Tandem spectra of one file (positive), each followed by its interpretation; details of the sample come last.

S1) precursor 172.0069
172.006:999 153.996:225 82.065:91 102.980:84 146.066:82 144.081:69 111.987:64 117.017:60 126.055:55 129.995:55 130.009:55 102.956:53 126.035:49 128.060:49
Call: Composition C6H6NO3S+; not identified further. This scan alone may not settle the call. Eluted at 1.3 min.

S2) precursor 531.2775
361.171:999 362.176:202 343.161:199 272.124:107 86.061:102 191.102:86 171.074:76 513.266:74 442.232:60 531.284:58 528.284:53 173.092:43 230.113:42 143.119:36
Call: C22H39N6O9+; most likely C22H38N6O9 as [M+H]+. No structure assigned. Eluted at 1.2 min.
Peak assignments: 86.061 C4H8NO+; 173.092 C7H13N2O3+; 230.113 C9H16N3O4+; 272.124 C11H18N3O5+; 343.161 C14H23N4O6+; 361.171 C14H25N4O7+; 513.266 C22H37N6O8+ loss of H2O

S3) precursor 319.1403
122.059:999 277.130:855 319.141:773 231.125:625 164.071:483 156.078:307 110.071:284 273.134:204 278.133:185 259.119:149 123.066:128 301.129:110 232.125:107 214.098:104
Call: C15H19N4O4+; most likely C15H18N4O4 as [M+H]+. No structure assigned. Eluted at 1.2 min.
Peak assignments: 110.071 C5H8N3+; 122.059 C7H8NO+; 164.071 C9H10NO2+; 214.098 C12H12N3O+; 231.125 C12H15N4O+ loss of C3H4O3; 259.119 C13H15N4O2+ loss of C2H4O2; 273.134 C14H17N4O2+ loss of CH2O2; 277.130 C13H17N4O3+ loss of C2H2O; 301.129 C15H17N4O3+ loss of H2O; 319.141 C15H19N4O4+ (precursor)
Ranked candidates for C15H18N4O4 [M+H]+: CC(=O)c1cccn1CCC(=O)NC(Cc1cnc[nH]1)C(=O)O (in silico), p=17%; not listed, p=83%

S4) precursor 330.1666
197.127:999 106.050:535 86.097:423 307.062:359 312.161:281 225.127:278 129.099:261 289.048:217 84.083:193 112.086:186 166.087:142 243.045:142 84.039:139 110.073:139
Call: Tentative composition C14H24N3O6+. Eluted at 1.3 min.

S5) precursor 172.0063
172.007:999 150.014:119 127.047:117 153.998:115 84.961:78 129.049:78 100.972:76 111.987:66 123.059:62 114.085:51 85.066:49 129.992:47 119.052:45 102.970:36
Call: Composition C6H6NO3S+; not identified further. This scan alone may not settle the call. Eluted at 1.3 min.

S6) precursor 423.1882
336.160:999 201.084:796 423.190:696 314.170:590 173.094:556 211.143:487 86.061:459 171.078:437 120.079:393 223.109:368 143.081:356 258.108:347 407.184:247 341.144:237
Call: Tentative composition C19H27N4O7+. Eluted at 1.3 min.
Peak assignments: 86.061 C4H8NO+; 143.081 C6H11N2O2+; 171.078 C10H9N3+•; 173.094 C10H11N3+•; 211.143 C11H19N2O2+; 223.109 C11H15N2O3+; 258.108 C10H16N3O5+; 314.170 C14H24N3O5+; 341.144 C14H21N4O6+ loss of C5H6O; 423.190 C19H27N4O7+ (precursor)
Ranked candidates for C19H26N4O7 [M+H]+: NC(CO)C(=O)N1CC(O)CC1C(=O)NCC(=O)NC(Cc1ccccc1)C(=O)O (in silico), p=11%; not listed, p=89%

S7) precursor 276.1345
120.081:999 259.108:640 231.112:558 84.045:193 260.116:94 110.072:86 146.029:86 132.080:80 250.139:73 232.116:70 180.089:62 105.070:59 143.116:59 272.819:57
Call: [M+H]+ of C14H17N3O3; probably Cyclo(S-Phe-S-Gln), NC(=O)CCC1NC(=O)C(Cc2ccccc2)NC1=O or a near isomer. Eluted at 1.2 min.
Peak assignments: 84.045 C4H6NO+; 105.070 C8H9+; 110.072 C5H8N3+; 132.080 C9H10N+; 231.112 C13H15N2O2+ loss of CH3NO; 259.108 C14H15N2O3+ loss of NH3
Ranked candidates for C14H17N3O3 [M+H]+: Cyclo(S-Phe-S-Gln), NC(=O)CCC1NC(=O)C(Cc2ccccc2)NC1=O, p=71%; not listed, p=29%

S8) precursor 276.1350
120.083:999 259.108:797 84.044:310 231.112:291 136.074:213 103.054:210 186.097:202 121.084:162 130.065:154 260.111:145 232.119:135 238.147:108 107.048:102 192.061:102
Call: Composition C14H18N3O3+; not identified further. Eluted at 1.1 min.
Peak assignments: 84.044 C4H6NO+; 103.054 C8H7+; 107.048 C5H5N3+•; 130.065 C9H8N+; 231.112 C13H15N2O2+ loss of CH3NO; 232.119 C13H16N2O2+•; 259.108 C14H15N2O3+ loss of NH3

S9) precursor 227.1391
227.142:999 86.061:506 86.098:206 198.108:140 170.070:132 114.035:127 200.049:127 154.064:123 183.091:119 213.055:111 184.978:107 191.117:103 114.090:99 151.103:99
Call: Neutral losses: 2 H2O to 191.117. Small ions: 86.061 C4H8NO+. Eluted at 1.2 min.

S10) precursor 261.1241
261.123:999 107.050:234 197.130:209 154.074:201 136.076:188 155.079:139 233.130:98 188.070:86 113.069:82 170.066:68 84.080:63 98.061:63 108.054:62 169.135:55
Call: [M+H]+ of C14H16N2O3; probably cyclo(tyrosyl-prolyl), O=C1NC(Cc2ccc(O)cc2)C(=O)N2CCCC12 or a near isomer. Eluted at 1.3 min.

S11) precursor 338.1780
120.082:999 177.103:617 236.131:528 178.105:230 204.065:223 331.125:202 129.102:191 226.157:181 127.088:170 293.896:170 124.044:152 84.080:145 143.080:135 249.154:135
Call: Small ions: 127.088 C6H11N2O+, 84.080 C5H10N+. Eluted at 1.3 min.

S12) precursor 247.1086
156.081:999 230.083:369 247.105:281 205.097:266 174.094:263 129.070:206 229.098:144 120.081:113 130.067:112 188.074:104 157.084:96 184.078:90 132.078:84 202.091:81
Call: [M+H]+ of C13H14N2O3; best candidate, uncertain: O=C(O)C1Cc2c([nH]c3ccccc23)C(CO)N1. This scan alone may not settle the call. Eluted at 1.3 min.
Peak assignments: 129.070 C10H9+; 156.081 C11H10N+ loss of C2H5NO3; 205.097 C11H13N2O2+ loss of C2H2O; 229.098 C13H13N2O2+ loss of H2O; 247.105 C13H15N2O3+ (precursor)
Ranked candidates for C13H14N2O3 [M+H]+: O=C(O)C1Cc2c([nH]c3ccccc23)C(CO)N1, p=58%; not listed, p=42%

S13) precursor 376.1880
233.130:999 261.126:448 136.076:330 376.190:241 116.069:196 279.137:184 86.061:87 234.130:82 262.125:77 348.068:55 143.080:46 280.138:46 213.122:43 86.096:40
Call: [M+H]+ of C19H25N3O5; probably Pro-Tyr-Pro, O=C(NC(Cc1ccc(O)cc1)C(=O)N1CCCC1C(=O)O)C1CCCN1 or a near isomer. Eluted at 1.1 min.
Peak assignments: 86.061 C4H8NO+; 136.076 C8H10NO+; 233.130 C13H17N2O2+; 261.126 C17H15N3+•; 262.125 C18H16NO+; 279.137 C17H17N3O+•; 376.190 C19H26N3O5+ (precursor)
Ranked candidates for C19H25N3O5 [M+H]+: Pro-Tyr-Pro, O=C(NC(Cc1ccc(O)cc1)C(=O)N1CCCC1C(=O)O)C1CCCN1, p=71%; not listed, p=29%

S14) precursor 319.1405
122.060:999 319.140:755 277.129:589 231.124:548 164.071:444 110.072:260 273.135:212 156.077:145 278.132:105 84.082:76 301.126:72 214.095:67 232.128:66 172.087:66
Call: C15H19N4O4+; most likely C15H18N4O4 as [M+H]+. No structure assigned. Eluted at 1.2 min.
Peak assignments: 84.082 C5H10N+; 110.072 C5H8N3+; 122.060 C7H8NO+; 156.077 C6H10N3O2+; 164.071 C9H10NO2+; 172.087 C10H10N3+; 231.124 C12H15N4O+ loss of C3H4O3; 273.135 C14H17N4O2+ loss of CH2O2; 277.129 C13H17N4O3+ loss of C2H2O; 319.140 C15H19N4O4+ (precursor)
Ranked candidates for C15H18N4O4 [M+H]+: CC(=O)c1cccn1CCC(=O)NC(Cc1cnc[nH]1)C(=O)O (in silico), p=17%; not listed, p=83%

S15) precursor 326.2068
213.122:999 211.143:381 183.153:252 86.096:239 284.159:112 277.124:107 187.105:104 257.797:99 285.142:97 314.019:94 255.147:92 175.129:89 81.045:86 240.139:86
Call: C16H28N3O4+; most likely C16H27N3O4 as [M+H]+. No structure assigned. Eluted at 1.2 min.
Peak assignments: 81.045 C4H5N2+; 86.096 C5H12N+; 211.143 C11H19N2O2+; 213.122 C10H17N2O3+; 284.159 C13H22N3O4+ loss of C3H6
Ranked candidates for C16H27N3O4 [M+H]+: Ile-Pro-Pro, CCC(C)C(N)C(=O)N1CCCC1C(=O)N1CCCC1C(=O)O, p=37%; Leu-Pro-Pro, CC(C)CC(N)C(=O)N1CCCC1C(=O)N1CCCC1C(=O)O, p=28%; not listed, p=35%

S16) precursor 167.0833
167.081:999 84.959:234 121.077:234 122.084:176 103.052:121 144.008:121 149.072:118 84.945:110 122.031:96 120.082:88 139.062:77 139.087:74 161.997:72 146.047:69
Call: Neutral losses: H2O to 149.072, CH2O2 to 121.077. Eluted at 1.3 min.

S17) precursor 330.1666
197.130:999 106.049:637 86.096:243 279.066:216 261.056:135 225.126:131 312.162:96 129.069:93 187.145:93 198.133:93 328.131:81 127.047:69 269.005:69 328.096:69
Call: Tentative composition C14H24N3O6+. Eluted at 1.3 min.
Peak assignments: 86.096 C5H12N+; 106.049 C3H8NO3+; 129.069 C10H9+; 187.145 C9H19N2O2+; 197.130 C10H17N2O2+

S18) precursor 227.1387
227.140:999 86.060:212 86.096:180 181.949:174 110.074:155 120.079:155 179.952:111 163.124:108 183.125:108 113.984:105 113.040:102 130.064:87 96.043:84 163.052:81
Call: Tentative composition C11H19N2O3+. Eluted at 1.3 min.

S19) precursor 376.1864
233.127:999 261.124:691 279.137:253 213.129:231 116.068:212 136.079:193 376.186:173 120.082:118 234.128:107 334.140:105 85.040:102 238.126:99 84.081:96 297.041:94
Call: Tentative composition C19H26N3O5+. Eluted at 1.2 min.
Peak assignments: 84.081 C5H10N+; 85.040 C3H5N2O+; 213.129 C15H17O+; 233.127 C13H17N2O2+; 261.124 C14H17N2O3+; 279.137 C17H17N3O+•; 334.140 C16H20N3O5+ loss of C3H6; 376.186 C19H26N3O5+ (precursor)
Ranked candidates for C19H25N3O5 [M+H]+: Tyr-Pro-Pro, NC(Cc1ccc(O)cc1)C(=O)N1CCCC1C(=O)N1CCCC1C(=O)O, p=19%; Pro-Tyr-Pro, O=C(NC(Cc1ccc(O)cc1)C(=O)N1CCCC1C(=O)O)C1CCCN1, p=14%; not listed, p=67%

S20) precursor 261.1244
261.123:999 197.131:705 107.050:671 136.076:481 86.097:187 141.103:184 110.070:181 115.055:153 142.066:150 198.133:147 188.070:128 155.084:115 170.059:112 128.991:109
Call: Tentative composition C14H17N2O3+. Eluted at 1.3 min.

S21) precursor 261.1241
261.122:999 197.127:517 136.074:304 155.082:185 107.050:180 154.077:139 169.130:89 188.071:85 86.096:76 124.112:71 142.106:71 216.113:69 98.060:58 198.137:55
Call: Composition C14H17N2O3+; not identified further. Eluted at 1.3 min.

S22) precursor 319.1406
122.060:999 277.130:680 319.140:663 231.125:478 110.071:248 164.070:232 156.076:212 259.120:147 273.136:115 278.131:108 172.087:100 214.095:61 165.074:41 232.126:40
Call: C15H19N4O4+; most likely C15H18N4O4 as [M+H]+. No structure assigned. Eluted at 1.2 min.
Peak assignments: 110.071 C5H8N3+; 122.060 C7H8NO+; 156.076 C6H10N3O2+; 164.070 C9H10NO2+; 172.087 C10H10N3+; 231.125 C12H15N4O+ loss of C3H4O3; 259.120 C13H15N4O2+ loss of C2H4O2; 273.136 C14H17N4O2+ loss of CH2O2; 277.130 C13H17N4O3+ loss of C2H2O; 319.140 C15H19N4O4+ (precursor)
Ranked candidates for C15H18N4O4 [M+H]+: CC(=O)c1cccn1CCC(=O)NC(Cc1cnc[nH]1)C(=O)O (in silico), p=17%; not listed, p=83%

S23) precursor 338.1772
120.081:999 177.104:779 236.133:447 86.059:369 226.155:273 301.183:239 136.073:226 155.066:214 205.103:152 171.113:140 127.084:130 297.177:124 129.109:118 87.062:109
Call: Small ions: 86.059 C4H8NO+. Eluted at 1.3 min.

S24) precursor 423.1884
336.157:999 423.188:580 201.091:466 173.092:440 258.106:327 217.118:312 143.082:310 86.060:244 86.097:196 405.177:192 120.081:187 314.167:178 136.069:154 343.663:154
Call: Tentative composition C19H27N4O7+. Eluted at 1.3 min.
Peak assignments: 86.060 C4H8NO+; 86.097 C5H12N+; 143.082 C6H11N2O2+; 173.092 C7H13N2O3+; 201.091 C13H13O2+; 217.118 C9H17N2O4+; 405.177 C19H25N4O6+ loss of H2O; 423.188 C19H27N4O7+ (precursor)
Ranked candidates for C19H26N4O7 [M+H]+: NC(CO)C(=O)N1CC(O)CC1C(=O)NCC(=O)NC(Cc1ccccc1)C(=O)O (in silico), p=16%; not listed, p=84%

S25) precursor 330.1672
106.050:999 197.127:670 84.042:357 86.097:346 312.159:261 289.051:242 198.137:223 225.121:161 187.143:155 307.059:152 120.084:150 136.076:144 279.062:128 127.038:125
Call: Tentative composition C14H24N3O6+. Eluted at 1.3 min.
Peak assignments: 86.097 C5H12N+; 106.050 C3H8NO3+; 127.038 C6H7O3+; 136.076 C8H10NO+; 187.143 C9H19N2O2+; 197.127 C10H17N2O2+

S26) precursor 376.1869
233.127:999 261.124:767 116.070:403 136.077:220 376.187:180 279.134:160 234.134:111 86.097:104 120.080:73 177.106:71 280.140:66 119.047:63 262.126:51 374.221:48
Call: [M+H]+ of C19H25N3O5; probably Pro-Tyr-Pro, O=C(NC(Cc1ccc(O)cc1)C(=O)N1CCCC1C(=O)O)C1CCCN1 or a near isomer. Eluted at 1.1 min.
Peak assignments: 86.097 C5H12N+; 116.070 C5H10NO2+; 136.077 C8H10NO+; 233.127 C13H17N2O2+; 234.134 C10H20NO5+; 261.124 C14H17N2O3+; 279.134 C14H19N2O4+ loss of C5H7NO; 376.187 C19H26N3O5+ (precursor)
Ranked candidates for C19H25N3O5 [M+H]+: Pro-Tyr-Pro, O=C(NC(Cc1ccc(O)cc1)C(=O)N1CCCC1C(=O)O)C1CCCN1, p=71%; not listed, p=29%

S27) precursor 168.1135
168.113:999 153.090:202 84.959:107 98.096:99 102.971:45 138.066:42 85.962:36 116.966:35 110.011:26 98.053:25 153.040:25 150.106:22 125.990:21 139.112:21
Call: C8H14N3O+; most likely C8H13N3O as [M+H]+. No structure assigned. This scan alone may not settle the call. Eluted at 1.2 min.
Peak assignments: 98.096 C6H12N+ loss of C2H2N2O; 138.066 C6H8N3O+ loss of C2H6; 153.090 C7H11N3O+•; 168.113 C8H14N3O+ (precursor)

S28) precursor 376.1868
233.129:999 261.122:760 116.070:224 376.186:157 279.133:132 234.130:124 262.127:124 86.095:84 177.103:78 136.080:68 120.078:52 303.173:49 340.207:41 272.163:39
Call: [M+H]+ of C19H25N3O5; probably Pro-Tyr-Pro, O=C(NC(Cc1ccc(O)cc1)C(=O)N1CCCC1C(=O)O)C1CCCN1 or a near isomer. Eluted at 1.2 min.
Peak assignments: 116.070 C5H10NO2+; 177.103 C10H13N2O+; 233.129 C13H17N2O2+; 261.122 C14H17N2O3+; 279.133 C14H19N2O4+ loss of C5H7NO; 303.173 C17H23N2O3+ loss of C2H3NO2; 376.186 C19H26N3O5+ (precursor)
Ranked candidates for C19H25N3O5 [M+H]+: Pro-Tyr-Pro, O=C(NC(Cc1ccc(O)cc1)C(=O)N1CCCC1C(=O)O)C1CCCN1, p=71%; not listed, p=29%

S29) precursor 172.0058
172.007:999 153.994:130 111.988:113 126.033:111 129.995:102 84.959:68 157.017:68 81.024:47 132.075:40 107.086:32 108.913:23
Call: Composition C6H6NO3S+; not identified further. This scan alone may not settle the call. Eluted at 1.3 min.

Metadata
Study organism: Homo sapiens
Mass spectrometer: maXis
Preparation in this study: Culture supernatant cleaned by Oasis HLB SPE (wash 5% methanol, elute 100% methanol); reverse phase C18 LC-MS, positive ESI, maXis Impact HD.
Run details: medium: reinforced clostridial medium; material: culture supernatant; setting: anaerobic; method: C18 reverse phase, positive ESI, maXis Impact HD; extract: SPE, 100% methanol elution; strain: Prevotella disiens DNF00882
Study: HMP cultures full set
Keywords: bacteria, cultures, gut
